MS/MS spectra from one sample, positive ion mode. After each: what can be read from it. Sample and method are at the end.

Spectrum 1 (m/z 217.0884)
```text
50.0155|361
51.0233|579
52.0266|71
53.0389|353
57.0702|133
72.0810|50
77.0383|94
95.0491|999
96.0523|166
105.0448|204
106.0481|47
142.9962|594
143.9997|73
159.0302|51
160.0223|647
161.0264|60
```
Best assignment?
Fragments with one fitting formula: 95.0491 C6H7O+, 57.0702 C4H9+, 53.0389 C4H5+, 51.0233 C4H3+. No formula scored well. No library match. Retention time: 1.9 min.

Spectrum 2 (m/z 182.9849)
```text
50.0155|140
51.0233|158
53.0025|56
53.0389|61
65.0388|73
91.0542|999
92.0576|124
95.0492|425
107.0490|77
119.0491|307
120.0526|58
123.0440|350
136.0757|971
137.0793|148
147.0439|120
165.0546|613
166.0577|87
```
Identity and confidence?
Fragments with one fitting formula: 51.0233 C4H3+. No formula scored well. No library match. Retention time: 1.9 min.

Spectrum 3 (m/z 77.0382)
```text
50.0155|512 (C4H2+•)
51.0233|999 (C4H3+ (C2H2 lost))
53.0025|85
53.0389|132
55.9347|170
56.9650|115
72.9370|159
77.0386|215 (precursor)
```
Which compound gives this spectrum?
Tentative composition C6H5+. Possibly formed in the source. Confidence 0.67. Retention time: 1.8 min.

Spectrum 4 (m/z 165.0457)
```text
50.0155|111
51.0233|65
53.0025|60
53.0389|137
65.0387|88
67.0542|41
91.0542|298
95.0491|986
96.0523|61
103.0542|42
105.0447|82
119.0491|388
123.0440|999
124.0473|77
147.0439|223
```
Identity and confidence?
Fragments with one fitting formula: 91.0542 C7H7+, 65.0387 C5H5+, 53.0389 C4H5+, 51.0233 C4H3+. Often a marker: 91.0542 (benzyl or tropylium); isomers are possible. No formula scored well. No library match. Retention time: 1.9 min.

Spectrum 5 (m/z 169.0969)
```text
50.0155|92
51.0233|88 (C4H3+)
53.0025|43 (C3HO+)
53.0389|82 (C4H5+)
55.0546|83 (C4H7+)
56.9651|253
57.0702|89 (C4H9+)
68.0495|44 (C4H6N+)
95.0492|257 (C6H7O+ (C2H6N2O lost))
95.0603|306 (C5H7N2+ (C3H6O2 lost))
123.0916|999 (C7H11N2+ (CH2O2 lost))
124.0952|82
141.0007|114
141.0415|40
169.0971|779 (precursor)
```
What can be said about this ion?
Likely formula C8H12N2O2 ([M+H]+, ion C8H13N2O2+). Confidence 0.81. Retention time: 1.8 min.

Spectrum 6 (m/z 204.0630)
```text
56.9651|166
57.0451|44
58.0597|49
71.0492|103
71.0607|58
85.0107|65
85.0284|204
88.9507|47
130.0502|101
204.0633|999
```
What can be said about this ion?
Tentative composition C9H11NNaO3+. Another ion of the same compound would help confirm this. Retention time: 1.9 min.

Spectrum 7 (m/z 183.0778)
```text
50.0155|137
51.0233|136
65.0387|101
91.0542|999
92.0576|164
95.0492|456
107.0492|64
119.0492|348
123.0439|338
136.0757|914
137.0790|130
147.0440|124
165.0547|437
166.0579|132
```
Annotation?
Fragments with one fitting formula: 136.0757 C8H10NO+, 123.0439 C7H7O2+, 107.0492 C7H7O+, 95.0492 C6H7O+, 91.0542 C7H7+, 65.0387 C5H5+, 51.0233 C4H3+. Often a marker: 136.0757 (tyrosine immonium), 91.0542 (benzyl or tropylium); isomers are possible. No formula scored well. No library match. Retention time: 1.9 min.

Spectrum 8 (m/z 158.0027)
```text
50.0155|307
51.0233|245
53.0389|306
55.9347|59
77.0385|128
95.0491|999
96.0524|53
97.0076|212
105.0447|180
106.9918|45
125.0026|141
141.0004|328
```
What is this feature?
Fragments with one fitting formula: 51.0233 C4H3+. No formula scored well. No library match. Retention time: 1.8 min.

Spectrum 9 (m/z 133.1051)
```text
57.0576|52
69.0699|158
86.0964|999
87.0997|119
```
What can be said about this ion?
[M+H]+ of C6H13NO2; probably Isoleucine, CCC(C)C(N)C(=O)O or a near isomer. Class: Carboxylic acids and derivatives. What was isolated is the M+1 isotope of that ion. Confidence 0.78. Retention time: 1.9 min.

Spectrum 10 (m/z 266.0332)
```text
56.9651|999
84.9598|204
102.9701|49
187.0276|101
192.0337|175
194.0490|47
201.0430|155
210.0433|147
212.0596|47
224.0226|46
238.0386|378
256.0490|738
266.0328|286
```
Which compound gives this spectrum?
Reads as calcium adduct ion (CaC10H12NO5+). Confidence 0.93. Retention time: 1.9 min.

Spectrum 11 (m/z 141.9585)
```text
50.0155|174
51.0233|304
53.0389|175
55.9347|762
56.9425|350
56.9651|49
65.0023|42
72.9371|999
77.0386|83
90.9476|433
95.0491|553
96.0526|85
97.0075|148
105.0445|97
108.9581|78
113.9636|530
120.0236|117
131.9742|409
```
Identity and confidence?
Reads as iron adduct ion (FeC3H4NO2+). Confidence 0.97. Retention time: 1.9 min.

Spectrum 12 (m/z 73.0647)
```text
55.0546|999 (C4H7+ (H2O lost))
60.9579|100
73.0648|173 (precursor)
```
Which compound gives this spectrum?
Likely formula C4H8O ([M+H]+, ion C4H9O+). Confidence 0.95. Retention time: 1.9 min.
Structure candidates for C4H8O [M+H]+, most likely first: Tetrahydrofuran, C1CCOC1, p=34% | Butanone, CCC(C)=O, p=8% | 2-methylpropanal, CC(C)C=O, p=6% | Cyclobutanol, OC1CCC1, p=3% | other, p=49%

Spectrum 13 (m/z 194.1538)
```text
50.0156|29 (C4H2+•)
51.0233|52 (C4H3+)
53.0026|33 (C3HO+)
53.0389|23 (C4H5+)
55.0181|29 (C3H3O+)
55.0545|33 (C4H7+)
55.9347|26
56.0498|23 (C3H6N+)
56.9651|72
58.0655|42 (C3H8N+)
66.9385|25
67.0544|63 (C5H7+)
70.0651|51 (C4H8N+)
79.0543|43 (C6H7+)
81.0699|59 (C6H9+)
84.0445|31 (C4H6NO+)
84.0809|33 (C5H10N+)
91.0542|30 (C7H7+)
93.0697|37 (C7H9+)
95.0490|39 (C6H7O+ (C6H13N lost))
95.0856|32 (C7H11+ (C5H9NO lost))
98.0601|35 (C5H8NO+ (C7H12 lost))
107.0492|113 (C7H7O+ (C5H13N lost))
118.9542|18
135.0441|85
170.9735|27
188.9245|44
194.1540|999 (precursor)
```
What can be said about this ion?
Tentative composition C12H20NO+. Confidence 0.75. Retention time: 1.8 min.

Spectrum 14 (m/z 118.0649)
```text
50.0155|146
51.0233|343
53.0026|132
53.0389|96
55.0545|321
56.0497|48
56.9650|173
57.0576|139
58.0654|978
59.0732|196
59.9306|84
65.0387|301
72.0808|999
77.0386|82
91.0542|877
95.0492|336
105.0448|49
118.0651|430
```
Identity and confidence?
Ion formula C8H8N+; adduct and structure open. Retention time: 1.8 min.

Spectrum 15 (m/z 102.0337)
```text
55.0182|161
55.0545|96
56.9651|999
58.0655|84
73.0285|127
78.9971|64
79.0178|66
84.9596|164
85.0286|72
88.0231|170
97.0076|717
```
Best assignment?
No formula scored well. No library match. Retention time: 1.9 min.

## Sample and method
Sample origin: Homo sapiens
MS platform: Q Exactive
Study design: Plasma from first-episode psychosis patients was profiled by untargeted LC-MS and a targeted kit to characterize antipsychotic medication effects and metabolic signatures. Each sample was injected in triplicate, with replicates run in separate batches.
Material: plasma
Clinical group: first episode psychosis
Data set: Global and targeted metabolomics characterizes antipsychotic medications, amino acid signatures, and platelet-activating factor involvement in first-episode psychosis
